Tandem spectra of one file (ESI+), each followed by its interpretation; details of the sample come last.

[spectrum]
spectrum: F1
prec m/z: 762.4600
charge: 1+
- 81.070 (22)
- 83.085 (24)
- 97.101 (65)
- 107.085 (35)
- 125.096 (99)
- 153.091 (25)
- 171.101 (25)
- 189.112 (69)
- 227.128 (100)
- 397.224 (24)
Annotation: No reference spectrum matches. No formula scored well. By mass alone: 171.101 C9H15O3+, 125.096 C8H13O+, 107.085 C8H11+, 97.101 C7H13+, 83.085 C6H11+, 81.070 C6H9+. Observed at 387 s.

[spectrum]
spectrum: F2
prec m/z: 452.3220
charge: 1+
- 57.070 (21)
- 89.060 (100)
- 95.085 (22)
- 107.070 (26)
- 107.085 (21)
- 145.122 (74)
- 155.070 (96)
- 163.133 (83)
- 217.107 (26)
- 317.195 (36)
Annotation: [M+NH4]+ of C22H42O8; best candidate, uncertain: Bis[2-(2-butoxyethoxy)ethyl] hexandioate, CCCCOCCOCCOC(=O)CCCCC(=O)OCCOCCOCCCC. Observed at 386 s.
Peaks:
  217.107 = C10H17O5+
  163.133 = C8H19O3+
  155.070 = C8H11O3+
  145.122 = C8H17O2+
  107.085 = C8H11+
  107.070 = C4H11O3+
  95.085 = C7H11+
  89.060 = C4H9O2+
  57.070 = C4H9+
Candidates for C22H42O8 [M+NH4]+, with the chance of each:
  Bis[2-(2-butoxyethoxy)ethyl] hexandioate, CCCCOCCOCCOC(=O)CCCCC(=O)OCCOCCOCCCC (0.68)
  bis[2-(2-butoxyethoxy)ethyl] 2-propylpropanedioate, CCCCOCCOCCOC(=O)C(CCC)C(=O)OCCOCCOCCCC (0.03)
  none of these (0.29)

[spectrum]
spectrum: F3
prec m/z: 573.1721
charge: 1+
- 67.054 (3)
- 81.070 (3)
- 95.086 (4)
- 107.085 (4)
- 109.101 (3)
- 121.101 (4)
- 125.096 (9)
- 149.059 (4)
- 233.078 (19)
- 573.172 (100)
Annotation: Tentative composition C30H30NaO10+. Observed at 389 s.
Peaks:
  573.172 = precursor
  233.078 = C11H14NaO4+
  149.059 = C9H9O2+
  125.096 = C8H13O+
  121.101 = C9H13+
  109.101 = C8H13+
  107.085 = C8H11+
  95.086 = C7H11+
  81.070 = C6H9+
  67.054 = C5H7+

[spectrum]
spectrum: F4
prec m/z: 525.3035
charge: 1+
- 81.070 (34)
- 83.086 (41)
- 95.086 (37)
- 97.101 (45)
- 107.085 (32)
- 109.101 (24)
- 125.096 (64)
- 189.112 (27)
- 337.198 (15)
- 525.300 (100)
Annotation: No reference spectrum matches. Formula candidates: C28H45O9+ (92% of fragment height). By mass alone: 125.096 C8H13O+, 109.101 C8H13+, 107.085 C8H11+, 97.101 C7H13+, 95.086 C7H11+, 83.086 C6H11+, 81.070 C6H9+. Observed at 384 s.

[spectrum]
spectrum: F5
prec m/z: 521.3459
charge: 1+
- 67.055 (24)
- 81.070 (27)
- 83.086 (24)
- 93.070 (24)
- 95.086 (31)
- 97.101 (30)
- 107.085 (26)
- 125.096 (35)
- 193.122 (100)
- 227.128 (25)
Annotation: Tentative composition C30H49O7+. This ion alone may not settle the call. Observed at 391 s.
Peaks:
  227.128 = C12H19O4+
  193.122 = C12H17O2+
  125.096 = C8H13O+
  107.085 = C8H11+
  97.101 = C7H13+
  95.086 = C7H11+
  93.070 = C7H9+
  83.086 = C6H11+
  81.070 = C6H9+
  67.055 = C5H7+

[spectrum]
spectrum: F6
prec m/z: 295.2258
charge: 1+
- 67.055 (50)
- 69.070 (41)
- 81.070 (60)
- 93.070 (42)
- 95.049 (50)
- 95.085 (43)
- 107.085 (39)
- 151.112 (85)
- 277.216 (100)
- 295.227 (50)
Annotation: Tentatively the lipid FA 18:3;O (C18H30O3, [M+H]+). Observed at 396 s.
Peaks:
  295.227 = precursor
  277.216 = C18H29O2+ loss of H2O
  151.112 = C10H15O+
  107.085 = C8H11+
  95.085 = C7H11+
  95.049 = C6H7O+
  93.070 = C7H9+
  81.070 = C6H9+
  69.070 = C5H9+
  67.055 = C5H7+

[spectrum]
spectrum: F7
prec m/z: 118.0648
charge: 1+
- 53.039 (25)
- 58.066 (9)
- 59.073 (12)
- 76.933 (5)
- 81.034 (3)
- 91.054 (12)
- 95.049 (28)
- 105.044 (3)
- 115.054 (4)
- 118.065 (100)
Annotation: Tentative composition C8H8N+. Observed at 382 s.

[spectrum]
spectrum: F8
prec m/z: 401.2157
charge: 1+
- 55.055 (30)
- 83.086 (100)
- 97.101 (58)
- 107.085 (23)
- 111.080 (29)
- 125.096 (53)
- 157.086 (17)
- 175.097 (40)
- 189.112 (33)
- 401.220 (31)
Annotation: Tentative composition C20H33O8+. Observed at 398 s.
Peaks:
  401.220 = precursor
  189.112 = C9H17O4+
  175.097 = C8H15O4+
  157.086 = C8H13O3+
  125.096 = C8H13O+
  111.080 = C7H11O+
  107.085 = C8H11+
  97.101 = C7H13+
  83.086 = C6H11+
  55.055 = C4H7+

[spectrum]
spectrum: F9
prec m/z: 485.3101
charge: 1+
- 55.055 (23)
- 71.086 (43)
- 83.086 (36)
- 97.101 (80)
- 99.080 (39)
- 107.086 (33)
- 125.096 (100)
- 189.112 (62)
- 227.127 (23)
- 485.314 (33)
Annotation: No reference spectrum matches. Formula candidates: C26H45O8+ (95% of fragment height). Assuming C26H45O8+: fragment formulas: 189.112 C9H17O4+, 125.096 C8H13O+, 107.086 C8H11+, 99.080 C6H11O+, 97.101 C7H13+, 83.086 C6H11+, 71.086 C5H11+, 55.055 C4H7+. Observed at 386 s.

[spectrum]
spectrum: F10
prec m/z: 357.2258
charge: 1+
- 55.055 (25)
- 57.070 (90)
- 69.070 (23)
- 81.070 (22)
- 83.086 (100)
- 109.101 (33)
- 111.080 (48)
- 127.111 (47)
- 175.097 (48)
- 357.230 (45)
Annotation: Tentative composition C19H33O6+. Observed at 398 s.
Peaks:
  357.230 = precursor
  175.097 = C8H15O4+
  127.111 = C8H15O+
  111.080 = C7H11O+
  109.101 = C8H13+
  83.086 = C6H11+
  81.070 = C6H9+
  69.070 = C5H9+
  57.070 = C4H9+
  55.055 = C4H7+

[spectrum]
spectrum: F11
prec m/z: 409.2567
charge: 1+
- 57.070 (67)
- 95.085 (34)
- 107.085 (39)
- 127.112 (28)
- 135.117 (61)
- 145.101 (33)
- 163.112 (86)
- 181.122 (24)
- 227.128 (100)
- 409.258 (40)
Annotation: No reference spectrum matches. Formula candidates: C23H37O6+ (100% of fragment height). Assuming C23H37O6+: peaks explained: 227.128 C12H19O4+, 181.122 C11H17O2+, 163.112 C11H15O+, 145.101 C11H13+, 135.117 C10H15+, 127.112 C8H15O+, 107.085 C8H11+, 95.085 C7H11+, 57.070 C4H9+. Observed at 385 s.

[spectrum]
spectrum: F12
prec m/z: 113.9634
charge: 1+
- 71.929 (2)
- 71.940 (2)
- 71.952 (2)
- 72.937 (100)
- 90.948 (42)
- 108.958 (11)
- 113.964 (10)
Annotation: Reads as iron adduct ion (FeC2H4NO+). Observed at 400 s.

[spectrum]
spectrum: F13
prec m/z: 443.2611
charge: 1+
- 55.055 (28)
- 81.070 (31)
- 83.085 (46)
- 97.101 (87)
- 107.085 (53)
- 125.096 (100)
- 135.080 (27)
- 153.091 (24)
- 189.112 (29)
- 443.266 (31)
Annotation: Tentative composition C23H39O8+. Observed at 388 s.
Peaks:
  443.266 = precursor
  189.112 = C9H17O4+
  153.091 = C9H13O2+
  135.080 = C9H11O+
  125.096 = C8H13O+
  107.085 = C8H11+
  97.101 = C7H13+
  83.085 = C6H11+
  81.070 = C6H9+
  55.055 = C4H7+

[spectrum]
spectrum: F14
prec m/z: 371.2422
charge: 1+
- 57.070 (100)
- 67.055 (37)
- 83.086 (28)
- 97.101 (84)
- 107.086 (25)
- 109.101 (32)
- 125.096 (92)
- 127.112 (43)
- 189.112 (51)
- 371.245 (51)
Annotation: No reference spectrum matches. Formula candidates: C20H35O6+ (95% of fragment height). The first would be C20H34O6 as [M+H]+. Assuming C20H35O6+: peaks explained: 189.112 C9H17O4+, 127.112 C8H15O+, 125.096 C8H13O+, 109.101 C8H13+, 107.086 C8H11+, 97.101 C7H13+, 83.086 C6H11+, 67.055 C5H7+, 57.070 C4H9+. Observed at 397 s.

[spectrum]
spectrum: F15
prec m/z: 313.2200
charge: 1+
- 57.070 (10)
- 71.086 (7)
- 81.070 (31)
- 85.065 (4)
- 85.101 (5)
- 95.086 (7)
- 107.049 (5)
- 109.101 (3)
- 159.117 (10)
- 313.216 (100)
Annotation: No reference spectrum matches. No formula scored well. By mass alone: 109.101 C8H13+, 107.049 C7H7O+, 95.086 C7H11+, 85.101 C6H13+, 85.065 C5H9O+, 81.070 C6H9+, 71.086 C5H11+. Observed at 385 s.

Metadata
Sample origin: Homo sapiens
Acquired on: Q Exactive
This injection: material: stool; method: C18 reverse phase, positive mode, Q Exactive; treatment: baseline (normal sleep); time: visit 1; extract: ethanol-water (9:1)
Dataset: ONR Primary - Stool
Repository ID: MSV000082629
